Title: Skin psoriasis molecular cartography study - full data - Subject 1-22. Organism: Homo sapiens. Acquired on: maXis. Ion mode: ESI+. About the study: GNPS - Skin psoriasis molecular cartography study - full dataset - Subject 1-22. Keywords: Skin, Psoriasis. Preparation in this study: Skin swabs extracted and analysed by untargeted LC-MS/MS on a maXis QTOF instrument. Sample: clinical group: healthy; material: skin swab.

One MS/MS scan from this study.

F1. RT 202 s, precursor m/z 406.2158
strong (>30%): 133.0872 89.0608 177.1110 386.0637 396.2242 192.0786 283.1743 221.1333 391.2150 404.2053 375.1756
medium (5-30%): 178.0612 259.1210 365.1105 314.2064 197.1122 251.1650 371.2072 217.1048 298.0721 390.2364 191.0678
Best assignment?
Mass differences fit CH5N to 375.1756. Low-mass fragments fit 89.0608 C4H9O2+. Formula: undetermined. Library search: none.
